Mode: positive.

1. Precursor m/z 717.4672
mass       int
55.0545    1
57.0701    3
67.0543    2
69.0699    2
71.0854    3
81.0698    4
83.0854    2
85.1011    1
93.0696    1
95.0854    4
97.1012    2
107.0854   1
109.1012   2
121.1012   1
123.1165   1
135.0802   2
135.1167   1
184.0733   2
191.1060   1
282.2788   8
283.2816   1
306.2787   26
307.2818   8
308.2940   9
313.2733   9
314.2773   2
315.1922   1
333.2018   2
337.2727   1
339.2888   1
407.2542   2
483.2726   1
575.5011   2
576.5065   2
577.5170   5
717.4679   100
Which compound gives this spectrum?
Low-mass fragments fit 135.0802 C9H11O+, 109.1012 C8H13+, 97.1012 C7H13+, 95.0854 C7H11+, 85.1011 C6H13+, 83.0854 C6H11+, 81.0698 C6H9+, 71.0854 C5H11+, 69.0699 C5H9+, 67.0543 C5H7+, 57.0701 C4H9+. RT = 448 s

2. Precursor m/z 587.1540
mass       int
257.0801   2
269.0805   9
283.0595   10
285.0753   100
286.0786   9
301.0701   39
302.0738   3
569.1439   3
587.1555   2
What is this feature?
Likely formula C32H26O11 ([M+H]+, ion C32H27O11+). (p = 0.84). RT = 403 s.
Annotated peaks: 587.1555 = precursor; 301.0701 = C16H13O6+; 285.0753 = C16H13O5+; 283.0595 = C16H11O5+; 269.0805 = C16H13O4+

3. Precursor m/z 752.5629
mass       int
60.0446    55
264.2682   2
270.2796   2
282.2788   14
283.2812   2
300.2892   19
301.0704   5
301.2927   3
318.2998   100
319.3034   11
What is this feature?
Low-mass fragments fit 60.0446 C2H6NO+. Candidate ion formulas, none certain: C41H79NNaO9+, score 0.44. RT = 355 s

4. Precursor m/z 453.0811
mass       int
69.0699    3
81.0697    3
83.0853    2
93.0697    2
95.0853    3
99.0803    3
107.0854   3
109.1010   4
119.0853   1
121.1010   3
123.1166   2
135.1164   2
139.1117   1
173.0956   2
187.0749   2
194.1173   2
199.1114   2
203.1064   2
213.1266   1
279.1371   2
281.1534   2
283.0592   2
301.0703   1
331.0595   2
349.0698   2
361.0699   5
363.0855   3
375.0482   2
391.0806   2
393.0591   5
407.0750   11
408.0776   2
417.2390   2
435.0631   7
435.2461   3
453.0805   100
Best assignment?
Ion formula probably C23H17O10+. RT = 342 s

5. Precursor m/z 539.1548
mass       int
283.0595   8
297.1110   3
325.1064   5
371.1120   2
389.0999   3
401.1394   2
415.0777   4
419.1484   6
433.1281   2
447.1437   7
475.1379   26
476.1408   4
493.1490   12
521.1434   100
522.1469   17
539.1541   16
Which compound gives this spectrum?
Ion formula probably C28H27O11+. (p = 0.56). RT = 361 s.
Annotated peaks: 539.1541 = precursor; 521.1434 = C28H25O10+ loss of H2O; 493.1490 = C27H25O9+ loss of CH2O2; 475.1379 = C27H23O8+ loss of CH2O2 + H2O; 447.1437 = C26H23O7+ loss of C2H4O4; 419.1484 = C25H23O6+; 325.1064 = C19H17O5+; 283.0595 = C16H11O5+

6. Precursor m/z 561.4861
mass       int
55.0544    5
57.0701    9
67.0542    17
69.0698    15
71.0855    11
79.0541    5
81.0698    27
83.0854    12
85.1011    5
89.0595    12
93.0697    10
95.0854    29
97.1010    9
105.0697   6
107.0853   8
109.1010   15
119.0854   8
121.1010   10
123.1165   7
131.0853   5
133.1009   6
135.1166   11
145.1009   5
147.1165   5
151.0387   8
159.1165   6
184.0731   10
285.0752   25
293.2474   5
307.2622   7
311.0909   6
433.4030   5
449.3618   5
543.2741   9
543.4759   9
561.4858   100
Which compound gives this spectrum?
Mass differences fit H2O to 543.4759. Low-mass fragments fit 159.1165 C12H15+, 147.1165 C11H15+, 145.1009 C11H13+, 135.1166 C10H15+, 133.1009 C10H13+, 131.0853 C10H11+, 123.1165 C9H15+, 119.0854 C9H11+, 109.1010 C8H13+, 107.0853 C8H11+, 105.0697 C8H9+, 97.1010 C7H13+, 95.0854 C7H11+, 93.0697 C7H9+, 89.0595 C4H9O2+, 85.1011 C6H13+, 83.0854 C6H11+, 81.0698 C6H9+, 79.0541 C6H7+, 71.0855 C5H11+, 69.0698 C5H9+, 67.0542 C5H7+, 57.0701 C4H9+, 55.0544 C4H7+. Often a marker: 89.0595 (polyethylene glycol unit); isomers are possible. RT = 406 s

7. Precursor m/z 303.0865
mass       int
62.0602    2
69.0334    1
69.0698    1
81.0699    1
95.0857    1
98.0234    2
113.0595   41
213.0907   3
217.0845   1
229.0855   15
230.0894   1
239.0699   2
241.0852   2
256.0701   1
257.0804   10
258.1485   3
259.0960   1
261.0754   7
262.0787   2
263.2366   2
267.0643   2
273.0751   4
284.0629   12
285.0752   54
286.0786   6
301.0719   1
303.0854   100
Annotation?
Likely formula C16H14O6 ([M+H]+, ion C16H15O6+). (p = 0.89). RT = 450 s.
Annotated peaks: 303.0854 = precursor; 285.0752 = C16H13O5+ loss of H2O; 273.0751 = C15H13O5+ loss of CH2O; 261.0754 = C14H13O5+ loss of C2H2O; 257.0804 = C15H13O4+ loss of CH2O2; 229.0855 = C14H13O3+ loss of C2H2O3; 213.0907 = C14H13O2+ loss of C2H2O4; 113.0595 = C6H9O2+

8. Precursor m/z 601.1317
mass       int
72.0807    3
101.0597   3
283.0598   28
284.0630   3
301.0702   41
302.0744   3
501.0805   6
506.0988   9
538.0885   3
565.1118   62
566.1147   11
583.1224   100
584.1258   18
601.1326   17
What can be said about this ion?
Mass differences fit H2O to 583.1224, 2 H2O to 565.1118. RT = 357 s

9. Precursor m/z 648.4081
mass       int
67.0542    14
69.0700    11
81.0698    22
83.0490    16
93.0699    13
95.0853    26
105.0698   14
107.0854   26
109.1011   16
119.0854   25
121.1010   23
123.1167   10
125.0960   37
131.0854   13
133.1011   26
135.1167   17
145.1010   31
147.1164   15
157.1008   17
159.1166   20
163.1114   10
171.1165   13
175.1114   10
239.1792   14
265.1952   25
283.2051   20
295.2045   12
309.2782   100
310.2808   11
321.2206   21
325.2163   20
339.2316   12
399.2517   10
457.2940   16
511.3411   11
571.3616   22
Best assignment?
Low-mass fragments fit 171.1165 C13H15+, 163.1114 C11H15O+, 159.1166 C12H15+, 157.1008 C12H13+, 147.1164 C11H15+, 145.1010 C11H13+, 135.1167 C10H15+, 133.1011 C10H13+, 131.0854 C10H11+, 125.0960 C8H13O+, 123.1167 C9H15+, 119.0854 C9H11+, 109.1011 C8H13+, 107.0854 C8H11+, 105.0698 C8H9+, 95.0853 C7H11+, 93.0699 C7H9+, 83.0490 C5H7O+, 81.0698 C6H9+, 69.0700 C5H9+, 67.0542 C5H7+. Candidate ion formulas, none certain: C36H58NO9+, score 0.29. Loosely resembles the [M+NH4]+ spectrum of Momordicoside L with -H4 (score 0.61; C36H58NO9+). RT = 499 s

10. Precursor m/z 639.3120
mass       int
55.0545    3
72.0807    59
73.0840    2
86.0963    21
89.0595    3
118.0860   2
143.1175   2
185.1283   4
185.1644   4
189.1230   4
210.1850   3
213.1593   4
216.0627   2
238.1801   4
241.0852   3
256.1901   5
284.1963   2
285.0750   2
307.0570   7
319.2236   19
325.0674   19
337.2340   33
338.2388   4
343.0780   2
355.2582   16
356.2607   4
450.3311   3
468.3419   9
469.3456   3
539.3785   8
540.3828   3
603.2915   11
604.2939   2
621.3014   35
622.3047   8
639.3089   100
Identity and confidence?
Mass differences fit H2O to 621.3014, 2 H2O to 603.2915. Low-mass fragments fit 89.0595 C4H9O2+, 86.0963 C5H12N+, 72.0807 C4H10N+. Often a marker: 86.0963 (leucine or isoleucine immonium); isomers are possible. RT = 417 s

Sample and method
Source: Alternaria
Mass spectrometer: Q Exactive
Sample: extract: ethyl acetate; material: fungal culture extract; time: 3 weeks; method: C18 reverse phase, positive ESI, Q Exactive
Dataset: Chemical and Genetic Fungal Diversity
Tags: LCMS, ALTERNARIA
Accession: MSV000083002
